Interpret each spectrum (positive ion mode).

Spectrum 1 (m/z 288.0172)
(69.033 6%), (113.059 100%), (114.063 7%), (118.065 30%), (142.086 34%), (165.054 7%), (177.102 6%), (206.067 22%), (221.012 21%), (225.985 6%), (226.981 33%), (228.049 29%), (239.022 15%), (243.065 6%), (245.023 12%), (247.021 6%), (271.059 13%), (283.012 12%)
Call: Low-mass fragments fit 118.065 C8H8N+, 113.059 C6H9O2+, 69.033 C4H5O+. tR 1.7 min.

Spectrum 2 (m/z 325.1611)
(62.060 9%), (95.085 5%) (C7H11+), (139.073 6%) (C6H12NaO2+), (151.073 16%) (C7H12NaO2+), (166.028 7%), (211.025 4%), (219.099 5%) (C11H16NaO3+), (229.036 5%), (249.109 32%) (C12H18NaO4+ loss of C3H8O2), (261.109 54%), (262.111 5%), (276.995 6%), (281.136 6%) (C13H22NaO5+ loss of C2H4O), (293.135 100%) (C14H22NaO5+ loss of CH4O), (294.139 6%), (325.161 85%) (C15H26NaO6+ (precursor))
Call: Best ion formula, uncertain: C15H26NaO6+. Estimated probability 0.57. tR 2.3 min.

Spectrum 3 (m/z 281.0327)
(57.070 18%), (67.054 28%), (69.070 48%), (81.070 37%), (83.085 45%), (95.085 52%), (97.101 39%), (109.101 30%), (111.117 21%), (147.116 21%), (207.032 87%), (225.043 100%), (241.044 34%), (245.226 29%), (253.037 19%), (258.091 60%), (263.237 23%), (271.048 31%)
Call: Likely metal adduct ion. Estimated probability 0.88. tR 2.4 min.

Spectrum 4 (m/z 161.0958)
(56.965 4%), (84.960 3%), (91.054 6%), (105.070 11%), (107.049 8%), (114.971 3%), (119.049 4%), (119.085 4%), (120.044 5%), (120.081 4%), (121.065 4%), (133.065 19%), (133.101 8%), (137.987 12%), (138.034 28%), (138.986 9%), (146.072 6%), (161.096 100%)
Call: Precursor loses CO to 133.101, C2H4 to 133.065, C2H2O to 119.085, C3H6 to 119.049. Low-mass fragments fit 133.101 C10H13+, 121.065 C8H9O+, 120.081 C8H10N+, 119.085 C9H11+, 107.049 C7H7O+, 105.070 C8H9+, 91.054 C7H7+. Possible markers: 91.054 (benzyl or tropylium). tR 2.5 min.

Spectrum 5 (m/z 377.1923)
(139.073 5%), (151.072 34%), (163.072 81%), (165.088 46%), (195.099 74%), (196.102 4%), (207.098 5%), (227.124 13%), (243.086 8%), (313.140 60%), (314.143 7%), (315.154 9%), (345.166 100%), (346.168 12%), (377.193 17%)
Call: Ranked ion formulas (unconfirmed): C19H30NaO6+ 0.14. Precursor loses CH4O to 345.166. tR 2.7 min.

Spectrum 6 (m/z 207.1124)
(55.054 7%) (C4H7+), (72.044 18%) (C3H6NO+), (84.960 29%), (101.060 15%) (C5H9O2+), (102.970 7%), (108.044 21%) (C6H6NO+ loss of C5H9NO), (114.055 93%) (C5H8NO2+ (*C(=O)CCNC(C)=O)), (120.081 46%) (C8H10N+ loss of C3H5NO2), (122.060 8%) (C7H8NO+ (*C(=O)c1ccccc1N)), (130.065 22%) (C9H8N+ loss of C2H7NO2), (133.065 13%) (C9H9O+ loss of C2H6N2O), (135.044 35%) (C8H7O2+ loss of C3H8N2), (143.997 16%), (148.075 100%) (C9H10NO+ (*CCC(=O)c1ccccc1N)), (161.096 9%), (162.091 10%) (C10H12NO+ loss of CH3NO), (166.086 12%) (C9H12NO2+ loss of C2H3N), (180.101 14%) (C10H14NO2+ loss of HCN)
Call: [M+H]+ of C11H14N2O2, probably N-Acetylkynuramine, CC(=O)NCCC(=O)c1ccccc1N. Estimated probability 0.72. tR 2.8 min.
Possible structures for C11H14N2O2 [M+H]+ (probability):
- N-Acetylkynuramine, CC(=O)NCCC(=O)c1ccccc1N, p=72%
- something else, p=28%

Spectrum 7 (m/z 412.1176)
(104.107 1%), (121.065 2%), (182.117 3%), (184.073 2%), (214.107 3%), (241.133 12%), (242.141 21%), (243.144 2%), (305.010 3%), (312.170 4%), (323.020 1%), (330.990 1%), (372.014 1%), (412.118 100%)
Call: Ranked ion formulas (unconfirmed): C17H22N3O7S+ 0.10. Low-mass fragments fit 121.065 C8H9O+, 104.107 C5H14NO+. tR 3.0 min.

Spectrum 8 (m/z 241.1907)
(60.045 6%) (C2H6NO+), (109.065 11%) (C7H9O+), (135.080 6%), (137.096 38%) (C9H13O+), (151.072 8%), (154.122 85%) (C9H16NO+ loss of C4H9NO), (167.025 7%), (169.005 24%), (177.127 6%) (C12H17O+ loss of CH8N2O), (180.065 7%), (181.068 9%), (181.085 13%), (196.133 100%) (C11H18NO2+ loss of C2H7N), (197.137 6%), (198.112 11%), (199.115 46%), (200.118 9%), (213.102 6%)
Call: C13H25N2O2+; most likely C13H21NO2 as [M+NH4]+. No structure assigned. Estimated probability 0.75. tR 3.0 min.

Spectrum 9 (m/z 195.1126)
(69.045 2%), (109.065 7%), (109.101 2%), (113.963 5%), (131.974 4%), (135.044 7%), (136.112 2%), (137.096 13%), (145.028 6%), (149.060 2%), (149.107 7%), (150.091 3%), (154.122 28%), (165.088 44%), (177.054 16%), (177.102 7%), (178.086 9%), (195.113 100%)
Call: Ion formula C10H15N2O2+; adduct and structure open. This scan alone may not settle the call. tR 3.1 min.

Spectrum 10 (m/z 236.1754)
(177.138 60%) (C11H17N2+ loss of C2H5NO), (178.142 4%), (191.069 6%), (194.164 3%) (C11H20N3+ loss of C2H2O), (196.096 5%), (208.014 3%), (218.083 6%), (219.064 7%), (236.175 100%) (C13H22N3O+ (precursor))
Call: Best ion formula, uncertain: C13H22N3O+. The call may need more than this one scan. Estimated probability 0.82. tR 3.2 min.

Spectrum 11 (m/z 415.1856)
(58.065 8%) (C3H8N+), (123.044 27%) (C7H7O2+), (133.064 6%) (C9H9O+), (150.091 100%) (C9H12NO+), (151.075 11%) (C9H11O2+), (151.094 6%), (161.059 5%) (C10H9O2+), (179.070 79%) (C10H11O3+), (180.073 4%), (192.102 78%) (C11H14NO2+), (193.105 5%), (196.097 52%) (C10H14NO3+), (220.096 5%) (C12H14NO3+), (256.071 4%), (312.170 5%)
Call: C22H27N2O6+; most likely C22H26N2O6 as [M+H]+. No structure assigned. Estimated probability 0.82. tR 3.2 min.

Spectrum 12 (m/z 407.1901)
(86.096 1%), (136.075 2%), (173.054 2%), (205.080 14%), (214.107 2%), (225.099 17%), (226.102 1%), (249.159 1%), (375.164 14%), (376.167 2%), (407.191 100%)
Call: Precursor loses CH4O to 375.164. Low-mass fragments fit 136.075 C8H10NO+, 86.096 C5H12N+. tR 3.4 min.

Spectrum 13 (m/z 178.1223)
(58.065 17%) (C3H8N+), (88.021 3%), (91.054 8%) (C7H7+ loss of C4H9NO), (93.070 6%) (C7H9+ loss of C4H7NO), (105.070 5%) (C8H9+ loss of C3H7NO), (106.065 4%) (C7H8N+ loss of C4H8O), (119.049 40%) (C8H7O+ loss of C3H9N), (133.065 10%) (C9H9O+ loss of C2H7N), (133.101 4%) (C10H13+ loss of CH3NO), (136.075 4%) (C8H10NO+ loss of C3H6), (137.060 7%), (149.059 12%), (150.091 18%) (C9H12NO+ loss of C2H4), (151.075 4%), (160.039 5%), (160.075 6%), (161.059 11%), (178.122 100%) (C11H16NO+ (precursor))
Call: C11H16NO+; most likely C11H15NO as [M+H]+. No structure assigned. Estimated probability 0.89. tR 3.5 min.

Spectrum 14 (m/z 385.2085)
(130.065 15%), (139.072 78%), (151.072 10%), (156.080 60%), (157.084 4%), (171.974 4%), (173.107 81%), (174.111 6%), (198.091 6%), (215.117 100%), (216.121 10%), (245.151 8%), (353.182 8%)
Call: Ranked ion formulas (unconfirmed): C18H25N8O2+ 0.10. Low-mass fragments fit 173.107 C11H13N2+, 156.080 C11H10N+, 130.065 C9H8N+. tR 3.5 min.

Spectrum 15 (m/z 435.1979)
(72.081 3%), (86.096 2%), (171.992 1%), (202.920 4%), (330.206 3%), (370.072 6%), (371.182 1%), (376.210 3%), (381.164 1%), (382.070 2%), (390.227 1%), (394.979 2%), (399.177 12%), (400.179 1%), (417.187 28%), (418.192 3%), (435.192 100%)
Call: Precursor loses H2O to 417.187, 2 H2O to 399.177. Low-mass fragments fit 86.096 C5H12N+, 72.081 C4H10N+. tR 3.6 min.

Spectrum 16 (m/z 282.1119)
(69.070 6%) (C5H9+), (107.049 19%) (C7H7O+), (121.065 13%) (C8H9O+), (133.101 7%), (141.055 5%) (C7H9O3+), (147.117 6%), (151.050 13%), (158.060 7%) (C10H8NO+), (163.050 13%), (169.060 5%), (193.122 5%), (219.113 20%), (236.107 11%) (C16H14NO+ loss of CH2O2), (236.139 11%), (264.101 66%) (C17H14NO2+ loss of H2O), (265.105 7%), (265.143 5%), (282.112 100%) (C17H16NO3+ (precursor))
Call: Best ion formula, uncertain: C17H16NO3+. Estimated probability 0.87. tR 3.6 min.

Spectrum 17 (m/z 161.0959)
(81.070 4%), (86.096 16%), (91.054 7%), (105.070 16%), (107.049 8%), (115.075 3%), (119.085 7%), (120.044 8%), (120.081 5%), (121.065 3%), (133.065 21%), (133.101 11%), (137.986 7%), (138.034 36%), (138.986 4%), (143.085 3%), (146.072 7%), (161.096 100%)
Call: Precursor loses CO to 133.101, C2H4 to 133.065, C2H2O to 119.085. Low-mass fragments fit 143.085 C11H11+, 133.101 C10H13+, 121.065 C8H9O+, 120.081 C8H10N+, 119.085 C9H11+, 107.049 C7H7O+, 105.070 C8H9+, 91.054 C7H7+, 86.096 C5H12N+, 81.070 C6H9+. Possible markers: 120.081 (phenylalanine immonium), 91.054 (benzyl or tropylium), 86.096 (leucine or isoleucine immonium). tR 3.7 min.

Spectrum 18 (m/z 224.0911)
(87.044 20%) (C4H7O2+), (113.963 17%), (131.974 8%), (135.044 16%) (C8H7O2+ loss of C3H7NO2), (136.075 14%) (C8H10NO+ loss of C3H4O3), (138.055 100%) (C7H8NO2+ loss of C4H6O2), (141.958 15%), (149.023 14%) (C8H5O3+ loss of C3H9NO), (149.059 20%) (C9H9O2+ loss of C2H5NO2), (159.969 22%), (164.070 32%) (C9H10NO2+ loss of C2H4O2), (178.122 9%), (182.985 6%), (184.096 9%), (187.075 8%), (196.097 6%) (C10H14NO3+ loss of CO), (205.086 27%), (224.092 47%) (C11H14NO4+ (precursor))
Call: C11H14NO4+; most likely C11H13NO4 as [M+H]+. No structure assigned. Estimated probability 0.76. tR 3.8 min.

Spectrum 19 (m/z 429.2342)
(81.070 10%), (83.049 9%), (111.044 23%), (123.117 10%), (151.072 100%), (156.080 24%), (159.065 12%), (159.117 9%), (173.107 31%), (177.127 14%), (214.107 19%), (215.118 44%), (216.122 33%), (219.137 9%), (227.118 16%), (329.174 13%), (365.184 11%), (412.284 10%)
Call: Low-mass fragments fit 173.107 C11H13N2+, 159.117 C12H15+, 159.065 C7H11O4+, 156.080 C11H10N+, 123.117 C9H15+, 111.044 C6H7O2+, 83.049 C5H7O+, 81.070 C6H9+. tR 3.8 min.

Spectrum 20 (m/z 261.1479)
(81.070 30%) (C6H9+), (107.085 27%) (C8H11+), (109.101 32%) (C8H13+), (124.039 45%), (145.101 21%) (C11H13+), (173.096 84%) (C12H13O+ loss of C4H8O2), (177.091 100%) (C11H13O2+ loss of C5H8O), (187.074 29%), (203.106 43%) (C13H15O2+ loss of C3H6O), (205.085 95%) (C12H13O3+ loss of C4H8), (215.070 26%), (215.143 56%) (C15H19O+ loss of CH2O2), (217.085 57%) (C13H13O3+ loss of C3H8), (219.065 32%), (233.080 32%), (243.065 35%), (243.138 58%) (C16H19O2+ loss of H2O), (261.149 84%) (C16H21O3+ (precursor))
Call: Ion formula C16H21O3+; adduct and structure open. This scan alone may not settle the call. Estimated probability 0.95. tR 4.0 min.

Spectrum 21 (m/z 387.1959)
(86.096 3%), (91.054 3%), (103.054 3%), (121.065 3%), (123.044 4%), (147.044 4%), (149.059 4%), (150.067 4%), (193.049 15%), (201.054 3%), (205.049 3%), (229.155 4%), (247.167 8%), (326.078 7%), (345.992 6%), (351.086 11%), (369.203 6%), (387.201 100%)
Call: Low-mass fragments fit 123.044 C7H7O2+, 121.065 C8H9O+, 103.054 C8H7+, 91.054 C7H7+, 86.096 C5H12N+. Possible markers: 91.054 (benzyl or tropylium). tR 4.0 min.

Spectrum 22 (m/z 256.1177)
(62.060 93%) (C2H8NO+), (67.054 10%) (C5H7+), (81.070 14%) (C6H9+), (93.070 12%) (C7H9+), (110.096 39%) (C7H12N+), (138.055 32%) (C7H8NO2+), (150.091 67%) (C9H12NO+), (162.055 13%) (C9H8NO2+ loss of C3H10O3), (178.086 84%) (C10H12NO2+ loss of C2H6O3), (183.021 9%), (196.112 11%), (210.112 27%) (C11H16NO3+ loss of CH2O2), (211.144 9%), (221.117 10%), (238.107 40%) (C12H16NO4+ loss of H2O), (238.180 100%), (239.046 9%), (239.163 12%)
Call: C12H18NO5+; most likely C12H17NO5 as [M+H]+. No structure assigned. Estimated probability 0.90. tR 4.1 min.

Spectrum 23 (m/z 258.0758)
(89.060 1%), (95.085 1%), (135.080 3%), (170.059 2%) (C11H8NO+ loss of C3H4O3), (179.106 2%), (183.020 1%), (197.047 12%) (C12H7NO2+•), (198.052 1%), (214.049 5%) (C12H8NO3+ loss of C2H4O), (215.057 2%) (C12H9NO3+•), (225.041 4%) (C13H7NO3+•), (230.081 1%) (C13H12NO3+ loss of CO), (231.065 2%) (C13H11O4+ loss of HCN), (239.047 2%), (240.101 15%), (241.142 1%), (243.052 3%) (C13H9NO4+•), (258.076 100%) (C14H12NO4+ (precursor))
Call: Best ion formula, uncertain: C14H12NO4+. Estimated probability 0.87. tR 4.3 min.
Possible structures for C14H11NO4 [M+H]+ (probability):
- 1,3-dihydroxy-5-methoxy-10H-acridin-9-one, COc1cccc2c(=O)c3c(O)cc(O)cc3[nH]c12, p=7%
- 1,3,5-Trihydroxy-10-methylacridone, Cn1c2cc(O)cc(O)c2c(=O)c2cccc(O)c21, p=5%
- 1,3-dihydroxy-8-methoxy-10H-acridin-9-one, COc1cccc2[nH]c3cc(O)cc(O)c3c(=O)c12, p=4%
- 1,3-dihydroxy-7-methoxy-10H-acridin-9-one, COc1ccc2[nH]c3cc(O)cc(O)c3c(=O)c2c1, p=4%
- 1,8-dihydroxy-4-methoxy-10H-acridin-9-one, COc1ccc(O)c2c(=O)c3c(O)cccc3[nH]c12, p=4%
- something else, p=76%

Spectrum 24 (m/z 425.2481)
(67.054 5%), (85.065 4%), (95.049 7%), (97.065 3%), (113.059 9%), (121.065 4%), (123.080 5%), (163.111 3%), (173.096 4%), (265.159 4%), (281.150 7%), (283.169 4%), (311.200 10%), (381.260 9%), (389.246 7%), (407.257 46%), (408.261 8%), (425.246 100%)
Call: Low-mass fragments fit 163.111 C11H15O+, 123.080 C8H11O+, 121.065 C8H9O+, 113.059 C6H9O2+, 97.065 C6H9O+, 95.049 C6H7O+, 85.065 C5H9O+, 67.054 C5H7+. tR 4.3 min.

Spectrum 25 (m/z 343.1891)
(72.081 31%), (95.049 70%) (C6H7O+), (95.085 11%) (C7H11+), (107.085 14%) (C8H11+), (123.080 10%) (C8H11O+), (145.101 10%) (C11H13+), (157.101 12%) (C12H13+), (197.128 100%), (198.132 15%), (201.127 12%) (C14H17O+), (203.106 15%) (C13H15O2+), (221.117 33%) (C13H17O3+), (225.124 15%), (229.122 12%) (C15H17O2+), (247.132 34%) (C15H19O3+ loss of C6H8O), (307.167 11%), (325.179 24%) (C21H25O3+ loss of H2O), (343.190 45%) (C21H27O4+ (precursor))
Call: Ion formula C21H27O4+; adduct and structure open. Estimated probability 1.00. tR 4.4 min.

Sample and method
Organism: Alternaria
Mass spectrometer: Q Exactive
Method: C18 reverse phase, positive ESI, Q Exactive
Material: fungal culture extract
Time: 3 weeks
Extract: ethyl acetate
Project: Chemical and Genetic Fungal Diversity
